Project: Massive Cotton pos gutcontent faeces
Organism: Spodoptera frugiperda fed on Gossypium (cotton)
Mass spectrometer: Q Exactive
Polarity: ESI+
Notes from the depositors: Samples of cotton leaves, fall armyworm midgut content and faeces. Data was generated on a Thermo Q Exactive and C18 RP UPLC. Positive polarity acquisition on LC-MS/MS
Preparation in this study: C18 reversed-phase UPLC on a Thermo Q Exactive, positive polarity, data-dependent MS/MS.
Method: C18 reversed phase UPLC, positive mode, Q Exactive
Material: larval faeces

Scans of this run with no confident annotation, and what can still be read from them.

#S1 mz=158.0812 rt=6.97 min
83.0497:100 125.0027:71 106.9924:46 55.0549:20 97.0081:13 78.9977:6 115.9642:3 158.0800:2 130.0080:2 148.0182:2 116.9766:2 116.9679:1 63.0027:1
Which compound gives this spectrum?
Best ion formula, uncertain: C7H12NO3+. Another ion of the same compound would help confirm this. Some main peaks are unassigned, so the spectrum may be mixed.

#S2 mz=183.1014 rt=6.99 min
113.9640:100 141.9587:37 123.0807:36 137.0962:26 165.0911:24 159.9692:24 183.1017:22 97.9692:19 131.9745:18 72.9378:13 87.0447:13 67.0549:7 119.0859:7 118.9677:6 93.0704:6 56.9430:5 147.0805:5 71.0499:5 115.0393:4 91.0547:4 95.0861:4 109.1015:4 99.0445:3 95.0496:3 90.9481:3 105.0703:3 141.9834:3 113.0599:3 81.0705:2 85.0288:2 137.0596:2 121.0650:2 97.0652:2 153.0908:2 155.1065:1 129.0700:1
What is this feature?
Composition C10H15O3+; not identified further. Another ion of the same compound would help confirm this. Some main peaks are unassigned, so the spectrum may be mixed.

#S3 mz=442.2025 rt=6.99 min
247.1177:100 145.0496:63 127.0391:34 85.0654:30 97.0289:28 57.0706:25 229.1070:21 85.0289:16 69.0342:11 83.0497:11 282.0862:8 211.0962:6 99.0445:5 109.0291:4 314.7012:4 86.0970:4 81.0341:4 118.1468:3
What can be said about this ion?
By mass alone: 127.0391 C6H7O3+, 99.0445 C5H7O2+, 97.0289 C5H5O2+, 85.0654 C5H9O+, 85.0289 C4H5O2+, 83.0497 C5H7O+, 69.0342 C4H5O+, 57.0706 C4H9+.

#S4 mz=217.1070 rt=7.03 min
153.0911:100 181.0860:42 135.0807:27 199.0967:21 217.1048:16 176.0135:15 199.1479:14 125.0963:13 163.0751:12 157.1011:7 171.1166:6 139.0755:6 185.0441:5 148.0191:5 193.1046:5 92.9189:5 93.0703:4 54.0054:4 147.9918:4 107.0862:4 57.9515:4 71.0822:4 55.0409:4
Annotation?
Likely formula C10H16O5 ([M+H]+, ion C10H17O5+).
Fragment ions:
- 199.0967: C10H15O4+
- 181.0860: C10H13O3+
- 163.0751: C10H11O2+
- 153.0911: C9H13O2+
- 139.0755: C8H11O2+
- 135.0807: C9H11O+
- 125.0963: C8H13O+
- 93.0703: C7H9+

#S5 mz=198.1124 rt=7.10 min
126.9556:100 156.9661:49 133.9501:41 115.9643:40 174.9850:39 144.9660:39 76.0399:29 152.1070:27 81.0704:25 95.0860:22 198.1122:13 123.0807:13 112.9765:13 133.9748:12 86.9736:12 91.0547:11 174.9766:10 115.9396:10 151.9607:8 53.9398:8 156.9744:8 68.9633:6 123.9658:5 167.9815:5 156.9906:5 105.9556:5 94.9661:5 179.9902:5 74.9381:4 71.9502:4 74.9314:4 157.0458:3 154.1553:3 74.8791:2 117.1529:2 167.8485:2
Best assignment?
Best ion formula, uncertain: C10H16NO3+. Some main peaks are unassigned, so the spectrum may be mixed.

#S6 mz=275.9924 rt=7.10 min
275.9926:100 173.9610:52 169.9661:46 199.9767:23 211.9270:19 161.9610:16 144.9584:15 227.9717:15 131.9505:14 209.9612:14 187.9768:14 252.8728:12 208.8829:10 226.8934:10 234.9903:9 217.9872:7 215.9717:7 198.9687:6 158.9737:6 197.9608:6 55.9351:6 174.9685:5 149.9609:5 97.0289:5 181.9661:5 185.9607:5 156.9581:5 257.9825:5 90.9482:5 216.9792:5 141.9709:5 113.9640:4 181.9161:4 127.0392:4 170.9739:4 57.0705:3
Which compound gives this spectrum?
Likely inorganic or metal-containing ion.

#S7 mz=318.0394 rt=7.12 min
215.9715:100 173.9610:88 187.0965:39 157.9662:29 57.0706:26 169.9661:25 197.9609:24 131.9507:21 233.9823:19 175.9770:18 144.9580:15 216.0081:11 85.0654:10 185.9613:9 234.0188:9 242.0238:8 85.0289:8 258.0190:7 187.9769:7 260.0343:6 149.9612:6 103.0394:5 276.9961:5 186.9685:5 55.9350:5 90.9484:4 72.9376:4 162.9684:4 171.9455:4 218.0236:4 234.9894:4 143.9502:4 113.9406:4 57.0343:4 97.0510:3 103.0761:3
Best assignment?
Likely inorganic or metal-containing ion.

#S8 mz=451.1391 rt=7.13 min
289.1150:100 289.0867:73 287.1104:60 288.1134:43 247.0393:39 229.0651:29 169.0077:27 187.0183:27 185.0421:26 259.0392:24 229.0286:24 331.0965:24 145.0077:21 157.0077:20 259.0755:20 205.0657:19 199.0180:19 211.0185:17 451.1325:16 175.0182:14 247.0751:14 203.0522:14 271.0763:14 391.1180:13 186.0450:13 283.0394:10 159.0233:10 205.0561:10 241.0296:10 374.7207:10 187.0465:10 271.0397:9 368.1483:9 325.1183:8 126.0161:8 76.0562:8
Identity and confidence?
Mass differences fit C6H10O5 to 289.0867, C6H12O6 to 271.0763.
